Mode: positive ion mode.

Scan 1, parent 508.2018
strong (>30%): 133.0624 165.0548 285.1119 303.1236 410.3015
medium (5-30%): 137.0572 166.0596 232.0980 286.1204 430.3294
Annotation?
No confident match or formula. tR 3.7 min.

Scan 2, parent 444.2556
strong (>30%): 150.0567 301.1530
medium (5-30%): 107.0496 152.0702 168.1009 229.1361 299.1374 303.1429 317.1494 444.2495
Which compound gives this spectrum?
Fragments with one fitting formula: 107.0496 C7H7O+. tR 2.1 min.

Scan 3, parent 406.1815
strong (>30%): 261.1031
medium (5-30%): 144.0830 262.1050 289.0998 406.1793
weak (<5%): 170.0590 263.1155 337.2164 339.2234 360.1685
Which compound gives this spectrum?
Best ion formula, uncertain: C23H24N3O4+. A better scan would help confirm this. Estimated probability 0.78. tR 2.8 min.
Fragment ions: 406.1793 = precursor | 261.1031 = C17H13N2O+ (C6H11NO3 lost)

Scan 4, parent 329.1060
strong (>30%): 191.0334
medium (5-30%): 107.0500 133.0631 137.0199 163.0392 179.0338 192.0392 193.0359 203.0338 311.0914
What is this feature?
Ion C18H17O6+, likely [M+H]+ of C18H16O6; structure open. A better scan would help confirm this. Estimated probability 0.84. tR 3.1 min.
Fragment ions: 311.0914 = C18H15O5+ (H2O lost) | 203.0338 = C11H7O4+ (C7H10O2 lost) | 191.0334 = C10H7O4+ (C8H10O2 lost) | 179.0338 = C9H7O4+ (C9H10O2 lost) | 163.0392 = C9H7O3+ (C9H10O3 lost) | 107.0500 = C7H7O+

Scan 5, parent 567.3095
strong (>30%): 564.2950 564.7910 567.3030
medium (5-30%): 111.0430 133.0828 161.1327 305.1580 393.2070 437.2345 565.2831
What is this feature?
Fragments with one fitting formula: 161.1327 C12H17+. tR 2.1 min.

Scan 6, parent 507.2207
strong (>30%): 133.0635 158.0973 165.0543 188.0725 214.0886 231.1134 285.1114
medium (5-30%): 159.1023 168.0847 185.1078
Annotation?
Fragments with one fitting formula: 158.0973 C11H12N+. tR 2.7 min.

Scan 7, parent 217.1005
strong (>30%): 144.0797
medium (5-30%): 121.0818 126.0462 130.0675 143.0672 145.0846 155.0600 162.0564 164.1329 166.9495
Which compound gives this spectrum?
Not annotated. tR 0.7 min.

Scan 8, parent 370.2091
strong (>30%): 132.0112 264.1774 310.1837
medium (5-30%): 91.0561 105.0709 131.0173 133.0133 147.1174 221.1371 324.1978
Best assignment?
Best ion formula, uncertain: C19H32NO4S+. Estimated probability 0.62. tR 4.7 min.
Fragment ions: 310.1837 = C17H28NO2S+ (C2H4O2 lost) | 264.1774 = C16H26NS+ (C3H6O4 lost) | 147.1174 = C11H15+ | 132.0112 = C4H6NO2S+ | 131.0173 = C5H7O2S+ | 105.0709 = C8H9+

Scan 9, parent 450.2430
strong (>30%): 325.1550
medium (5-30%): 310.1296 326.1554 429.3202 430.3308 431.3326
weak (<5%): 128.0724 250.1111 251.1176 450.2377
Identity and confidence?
Tentative formulas, best first: C26H32N3O4+, score 0.28. tR 3.2 min.

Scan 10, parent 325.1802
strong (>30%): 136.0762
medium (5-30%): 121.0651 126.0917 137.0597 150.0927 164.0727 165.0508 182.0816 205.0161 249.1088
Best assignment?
Fragments with one fitting formula: 136.0762 C8H10NO+, 126.0917 C7H12NO+, 121.0651 C8H9O+. Tentative formulas, best first: C16H25N2O5+, score 0.13. tR 1.2 min.

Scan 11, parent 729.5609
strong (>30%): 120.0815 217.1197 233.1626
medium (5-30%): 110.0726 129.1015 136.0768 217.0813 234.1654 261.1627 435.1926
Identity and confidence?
Fragments with one fitting formula: 136.0768 C8H10NO+, 120.0815 C8H10N+. tR 3.2 min.

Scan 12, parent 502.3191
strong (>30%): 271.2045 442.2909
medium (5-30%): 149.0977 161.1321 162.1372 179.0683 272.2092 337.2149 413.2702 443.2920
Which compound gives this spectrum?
Best ion formula, uncertain: C27H45NNaO6+. Estimated probability 0.57. tR 4.4 min.
Fragment ions: 413.2702 = C26H37O4+ (CH8NNaO2 lost) | 337.2149 = C21H30NaO2+ (C6H15NO4 lost) | 271.2045 = C17H28NaO+ | 179.0683 = C8H12NaO3+ | 161.1321 = C12H17+

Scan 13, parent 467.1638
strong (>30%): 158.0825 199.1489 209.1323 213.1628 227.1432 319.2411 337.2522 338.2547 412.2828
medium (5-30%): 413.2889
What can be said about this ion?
Unassigned. tR 4.0 min.

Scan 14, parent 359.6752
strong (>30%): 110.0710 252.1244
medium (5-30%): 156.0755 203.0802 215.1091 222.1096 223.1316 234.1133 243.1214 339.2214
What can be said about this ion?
Fragments with one fitting formula: 110.0710 C5H8N3+. tR 4.1 min.

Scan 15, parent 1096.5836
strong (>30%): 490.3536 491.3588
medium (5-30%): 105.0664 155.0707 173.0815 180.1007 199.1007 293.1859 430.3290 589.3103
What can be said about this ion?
Fragments with one fitting formula: 155.0707 C8H11O3+, 105.0664 C3H9N2O2+. tR 3.8 min.

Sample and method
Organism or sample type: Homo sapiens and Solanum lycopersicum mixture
MS platform: maXis
Extract: 70/30 methanol/water, SPE Oasis HLB
Serum percent: 0
Material: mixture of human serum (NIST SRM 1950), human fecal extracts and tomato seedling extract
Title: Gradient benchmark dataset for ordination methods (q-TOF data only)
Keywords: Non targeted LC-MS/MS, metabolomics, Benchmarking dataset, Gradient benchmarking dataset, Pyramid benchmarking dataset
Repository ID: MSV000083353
